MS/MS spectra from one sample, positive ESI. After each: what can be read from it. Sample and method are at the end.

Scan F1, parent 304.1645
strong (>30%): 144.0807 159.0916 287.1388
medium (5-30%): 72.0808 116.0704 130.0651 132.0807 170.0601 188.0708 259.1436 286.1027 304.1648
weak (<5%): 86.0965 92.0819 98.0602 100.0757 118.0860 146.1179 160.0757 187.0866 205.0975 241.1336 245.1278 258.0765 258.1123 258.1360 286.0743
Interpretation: [M+H]+ of C16H21N3O3; probably tryptophylvaline, CC(C)C(NC(=O)C(N)Cc1c[nH]c2ccccc12)C(=O)O or a near isomer. Class: Carboxylic acids and derivatives. Elutes at 549 s.
Fragment ions: 304.1648 C16H22N3O3+ precursor | 287.1388 C16H19N2O3+ (loss of NH3) | 259.1436 C15H19N2O2+ (loss of CH3NO) | 241.1336 C15H17N2O+ (loss of CH5NO2) | 188.0708 C11H10NO2+ | 170.0601 C11H8NO+ | 159.0916 C10H11N2+ | 144.0807 C10H10N+ | 132.0807 C9H10N+ | 130.0651 C9H8N+ | 116.0704 C5H10NO2+ | 72.0808 C4H10N+
Structure candidates for C16H21N3O3 [M+H]+, most likely first: tryptophylvaline, CC(C)C(NC(=O)C(N)Cc1c[nH]c2ccccc12)C(=O)O: 74% | something else: 26%

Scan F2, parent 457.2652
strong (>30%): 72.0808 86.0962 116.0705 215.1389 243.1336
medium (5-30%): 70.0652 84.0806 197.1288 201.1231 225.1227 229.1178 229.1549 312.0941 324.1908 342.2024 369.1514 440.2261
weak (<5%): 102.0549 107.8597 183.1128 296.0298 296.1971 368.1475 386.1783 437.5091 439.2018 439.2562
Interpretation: Ion C21H37N4O7+, likely [M+H]+ of C21H36N4O7; structure open. Class: Carboxylic acids and derivatives. Elutes at 549 s.
Fragment ions: 342.2024 C16H28N3O5+ | 324.1908 C16H26N3O4+ | 243.1336 C11H19N2O4+ | 229.1549 C11H21N2O3+ | 229.1178 C10H17N2O4+ | 225.1227 C11H17N2O3+ | 215.1389 C10H19N2O3+ | 201.1231 C9H17N2O3+ | 197.1288 C10H17N2O2+ | 183.1128 C9H15N2O2+ | 116.0705 C5H10NO2+ | 86.0962 C5H12N+ | 84.0806 C5H10N+ | 72.0808 C4H10N+ | 70.0652 C4H8N+
Structure candidates for C21H36N4O7 [M+H]+, most likely first: CCC(C)C(NC(=O)C(N)CCC(=O)O)C(=O)NC(C(=O)N1CCCC1C(=O)O)C(C)C (in silico): 8% | CC(C)CC(NC(=O)C(N)CCC(=O)O)C(=O)NC(C(=O)N1CCCC1C(=O)O)C(C)C (in silico): 6% | something else: 86%

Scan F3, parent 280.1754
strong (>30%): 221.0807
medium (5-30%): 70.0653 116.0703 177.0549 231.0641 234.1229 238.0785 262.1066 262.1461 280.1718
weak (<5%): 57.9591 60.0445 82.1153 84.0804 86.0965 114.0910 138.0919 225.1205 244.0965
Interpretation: Tentative composition C12H26NO6+. The call may need more than this one scan. Some main peaks are unassigned, so the spectrum may be mixed. Elutes at 550 s.

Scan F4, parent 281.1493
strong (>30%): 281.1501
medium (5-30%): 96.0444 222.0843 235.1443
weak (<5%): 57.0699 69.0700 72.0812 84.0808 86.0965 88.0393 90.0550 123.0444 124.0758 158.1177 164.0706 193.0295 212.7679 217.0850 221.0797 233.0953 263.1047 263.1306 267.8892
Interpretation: Ion C14H21N2O4+, likely [M+H]+ of C14H20N2O4; structure open. Class: Carboxylic acids and derivatives. A better scan would help confirm this. Elutes at 552 s.
Fragment ions: 281.1501 C14H21N2O4+ precursor | 235.1443 C13H19N2O2+ (loss of CH2O2) | 221.0797 C12H13O4+ (loss of C2H8N2) | 217.0850 C13H13O3+ (loss of CH8N2O) | 164.0706 C9H10NO2+ | 158.1177 C8H16NO2+ | 124.0758 C7H10NO+ | 123.0444 C7H7O2+ | 96.0444 C5H6NO+ | 90.0550 C3H8NO2+ | 88.0393 C3H6NO2+ | 86.0965 C5H12N+ | 84.0808 C5H10N+ | 72.0812 C4H10N+ | 69.0700 C5H9+ | 57.0699 C4H9+

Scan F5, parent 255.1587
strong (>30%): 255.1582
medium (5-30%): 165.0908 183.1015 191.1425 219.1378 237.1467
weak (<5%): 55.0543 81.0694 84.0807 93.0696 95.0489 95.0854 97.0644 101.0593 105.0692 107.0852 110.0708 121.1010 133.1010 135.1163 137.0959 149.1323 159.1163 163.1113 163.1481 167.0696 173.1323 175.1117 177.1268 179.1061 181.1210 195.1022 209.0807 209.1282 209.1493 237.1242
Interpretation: Neutral losses: 2 H2O to 219.1378, CH2O2 + H2O to 191.1425. Fragments with one fitting formula: 163.1481 C12H19+, 163.1113 C11H15O+, 149.1323 C11H17+, 137.0959 C9H13O+, 135.1163 C10H15+, 133.1010 C10H13+, 121.1010 C9H13+, 110.0708 C5H8N3+, 107.0852 C8H11+, 101.0593 C5H9O2+, 97.0644 C6H9O+, 95.0854 C7H11+, 95.0489 C6H7O+, 93.0696 C7H9+, 84.0807 C5H10N+, 81.0694 C6H9+, 55.0543 C4H7+. Elutes at 553 s.

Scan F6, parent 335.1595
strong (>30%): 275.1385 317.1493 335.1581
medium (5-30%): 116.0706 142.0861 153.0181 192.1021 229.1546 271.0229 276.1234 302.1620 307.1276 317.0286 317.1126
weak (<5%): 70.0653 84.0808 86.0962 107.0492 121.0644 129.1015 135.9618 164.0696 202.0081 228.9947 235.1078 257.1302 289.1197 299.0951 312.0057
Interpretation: Ion C17H23N2O5+, likely [M+H]+ of C17H22N2O5; structure open. A better scan would help confirm this. Elutes at 555 s.
Fragment ions: 335.1581 C17H23N2O5+ precursor | 317.1493 C17H21N2O4+ (loss of H2O) | 276.1234 C15H18NO4+ (loss of C2H5NO) | 275.1385 C15H19N2O3+ (loss of C2H4O2) | 192.1021 C11H14NO2+ | 164.0696 C9H10NO2+ | 153.0181 C7H5O4+ | 142.0861 C7H12NO2+ | 116.0706 C5H10NO2+ | 86.0962 C5H12N+ | 84.0808 C5H10N+ | 70.0653 C4H8N+

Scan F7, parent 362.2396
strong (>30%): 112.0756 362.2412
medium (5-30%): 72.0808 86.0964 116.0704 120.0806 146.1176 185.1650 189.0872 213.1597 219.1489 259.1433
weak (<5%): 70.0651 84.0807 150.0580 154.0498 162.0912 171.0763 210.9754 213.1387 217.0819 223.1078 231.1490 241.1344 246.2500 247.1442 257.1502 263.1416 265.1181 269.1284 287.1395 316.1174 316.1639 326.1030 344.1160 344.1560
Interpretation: Fragments with one fitting formula: 171.0763 C7H11N2O3+, 146.1176 C7H16NO2+, 120.0806 C8H10N+, 116.0704 C5H10NO2+, 112.0756 C6H10NO+, 86.0964 C5H12N+, 84.0807 C5H10N+, 72.0808 C4H10N+, 70.0651 C4H8N+. Ranked ion formulas (unconfirmed): C15H32N5O5+ (score 0.36, explains 87%). Elutes at 556 s.

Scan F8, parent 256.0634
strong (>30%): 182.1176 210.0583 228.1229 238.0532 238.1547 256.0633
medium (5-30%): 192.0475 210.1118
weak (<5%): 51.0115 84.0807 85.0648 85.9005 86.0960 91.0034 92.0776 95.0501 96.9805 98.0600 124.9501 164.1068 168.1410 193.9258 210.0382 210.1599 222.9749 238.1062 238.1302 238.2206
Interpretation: Neutral losses: H2O to 238.0532, CH2O2 to 210.0583. Elutes at 556 s.

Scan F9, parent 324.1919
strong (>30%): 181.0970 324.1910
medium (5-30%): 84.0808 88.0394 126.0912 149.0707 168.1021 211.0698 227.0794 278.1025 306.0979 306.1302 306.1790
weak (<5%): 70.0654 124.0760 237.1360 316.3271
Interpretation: Ion C16H26N3O4+, likely [M+H]+ of C16H25N3O4; structure open. Elutes at 558 s.
Fragment ions: 324.1910 C16H26N3O4+ precursor | 181.0970 C9H13N2O2+ | 168.1021 C9H14NO2+ | 149.0707 C8H9N2O+ | 126.0912 C7H12NO+ | 88.0394 C3H6NO2+ | 84.0808 C5H10N+
Structure candidates for C16H25N3O4 [M+H]+, most likely first: CC1CC(C(=O)O)CN(C(=O)NC2CC3CCCCN3C2=O)C1: 34% | COCc1cc(CC2(NC3CCN(C(C)=O)CC3)COC2)no1: 5% | CC(=O)N1CCC(NC2(Cc3cc(CCO)on3)COC2)CC1: 4% | something else: 57%

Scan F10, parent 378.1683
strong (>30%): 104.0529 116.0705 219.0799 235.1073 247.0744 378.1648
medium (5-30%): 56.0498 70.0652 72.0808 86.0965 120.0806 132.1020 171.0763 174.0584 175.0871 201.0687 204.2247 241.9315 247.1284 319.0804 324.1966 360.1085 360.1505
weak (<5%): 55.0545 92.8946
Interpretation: Fragments with one fitting formula: 171.0763 C7H11N2O3+, 132.1020 C6H14NO2+, 120.0806 C8H10N+, 116.0705 C5H10NO2+, 86.0965 C5H12N+, 72.0808 C4H10N+, 70.0652 C4H8N+, 56.0498 C3H6N+. Elutes at 559 s.

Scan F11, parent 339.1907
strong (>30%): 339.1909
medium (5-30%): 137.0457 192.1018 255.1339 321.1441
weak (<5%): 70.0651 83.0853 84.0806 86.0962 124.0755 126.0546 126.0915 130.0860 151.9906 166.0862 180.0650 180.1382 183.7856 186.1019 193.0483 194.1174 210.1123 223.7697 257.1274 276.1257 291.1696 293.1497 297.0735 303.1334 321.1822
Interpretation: Neutral losses: C2H6O to 293.1497. Fragments with one fitting formula: 137.0457 C5H5N4O+, 130.0860 C6H12NO2+, 126.0915 C7H12NO+, 126.0546 C6H8NO2+, 124.0755 C7H10NO+, 86.0962 C5H12N+, 84.0806 C5H10N+, 83.0853 C6H11+, 70.0651 C4H8N+. Elutes at 560 s.

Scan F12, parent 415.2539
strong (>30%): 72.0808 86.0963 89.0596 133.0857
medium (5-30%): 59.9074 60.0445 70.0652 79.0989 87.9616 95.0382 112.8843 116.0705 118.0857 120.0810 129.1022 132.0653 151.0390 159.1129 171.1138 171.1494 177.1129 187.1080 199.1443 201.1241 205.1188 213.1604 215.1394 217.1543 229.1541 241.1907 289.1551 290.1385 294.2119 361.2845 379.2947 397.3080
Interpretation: Fragments with one fitting formula: 171.1494 C9H19N2O+, 159.1129 C7H15N2O2+, 133.0857 C6H13O3+, 132.0653 C5H10NO3+, 129.1022 C6H13N2O+, 120.0810 C8H10N+, 118.0857 C5H12NO2+, 116.0705 C5H10NO2+, 89.0596 C4H9O2+, 86.0963 C5H12N+, 72.0808 C4H10N+, 70.0652 C4H8N+, 60.0445 C2H6NO+. Elutes at 561 s.

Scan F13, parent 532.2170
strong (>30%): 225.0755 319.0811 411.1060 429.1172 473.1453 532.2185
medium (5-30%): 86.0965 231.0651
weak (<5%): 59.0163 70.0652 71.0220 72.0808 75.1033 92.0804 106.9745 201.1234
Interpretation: Ranked ion formulas (unconfirmed): C27H34NO10+ (score 0.85, explains 71%). Assuming C27H34NO10+: main product ions: 473.1453 C24H25O10+, 429.1172 C22H21O9+, 319.0811 C16H15O7+, 231.0651 C13H11O4+, 225.0755 C11H13O5+. Elutes at 562 s.

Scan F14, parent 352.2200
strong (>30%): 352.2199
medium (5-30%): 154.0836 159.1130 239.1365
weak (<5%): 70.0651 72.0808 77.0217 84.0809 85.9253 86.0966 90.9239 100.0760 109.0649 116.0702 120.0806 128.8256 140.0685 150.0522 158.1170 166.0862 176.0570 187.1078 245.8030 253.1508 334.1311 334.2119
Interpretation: Tentative composition C16H31N3NaO4+. Elutes at 562 s.
Fragment ions: 352.2199 C16H31N3NaO4+ precursor | 239.1365 C10H20N2NaO3+ | 187.1078 C8H15N2O3+ | 166.0862 C9H12NO2+ | 159.1130 C7H15N2O2+ | 158.1170 C8H16NO2+ | 154.0836 C6H13NNaO2+ | 150.0522 C6H9NNaO2+ | 140.0685 C5H11NNaO2+ | 120.0806 C8H10N+ | 116.0702 C5H10NO2+ | 100.0760 C5H10NO+ | 86.0966 C5H12N+ | 84.0809 C5H10N+ | 72.0808 C4H10N+ | 70.0651 C4H8N+
Structure candidates for C16H31N3O4 [M+Na]+, most likely first: Val-Val-Ile, CCC(C)C(NC(=O)C(NC(=O)C(N)C(C)C)C(C)C)C(=O)O: 10% | Val-Val-Leu, CC(C)CC(NC(=O)C(NC(=O)C(N)C(C)C)C(C)C)C(=O)O: 3% | something else: 87%

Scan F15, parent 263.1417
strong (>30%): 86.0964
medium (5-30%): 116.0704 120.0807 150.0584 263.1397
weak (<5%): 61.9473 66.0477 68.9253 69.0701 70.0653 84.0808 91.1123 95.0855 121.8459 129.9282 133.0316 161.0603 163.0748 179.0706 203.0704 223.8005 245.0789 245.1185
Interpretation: Ion C11H23N2O3S+, likely [M+H]+ of C11H22N2O3S; structure open. Class: Carboxylic acids and derivatives. Elutes at 563 s.
Fragment ions: 263.1397 C11H23N2O3S+ precursor | 150.0584 C5H12NO2S+ | 120.0807 C8H10N+ | 116.0704 C5H10NO2+ | 86.0964 C5H12N+
Structure candidates for C11H22N2O3S [M+H]+, most likely first: Leu-met, CSCCC(NC(=O)C(N)CC(C)C)C(=O)O: 17% | H-Ile-Met-OH, CCC(C)C(N)C(=O)NC(CCSC)C(=O)O: 7% | something else: 76%

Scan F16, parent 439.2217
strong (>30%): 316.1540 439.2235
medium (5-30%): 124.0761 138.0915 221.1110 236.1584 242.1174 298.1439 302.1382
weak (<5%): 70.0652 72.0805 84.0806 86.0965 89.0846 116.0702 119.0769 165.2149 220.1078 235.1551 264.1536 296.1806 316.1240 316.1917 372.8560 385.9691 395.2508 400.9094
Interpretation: Tentative composition C25H31N2O5+. Elutes at 565 s.
Fragment ions: 439.2235 C25H31N2O5+ precursor | 316.1917 C19H26NO3+ | 316.1540 C18H22NO4+ | 302.1382 C17H20NO4+ | 298.1439 C18H20NO3+ | 242.1174 C15H16NO2+ | 138.0915 C8H12NO+ | 124.0761 C7H10NO+ | 70.0652 C4H8N+

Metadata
Species: Homo sapiens
Sample: extract: wet; method: LC-MS/MS positive, data-dependent MS2 setting IE1; treatment: omnivore diet; material: stool
Title: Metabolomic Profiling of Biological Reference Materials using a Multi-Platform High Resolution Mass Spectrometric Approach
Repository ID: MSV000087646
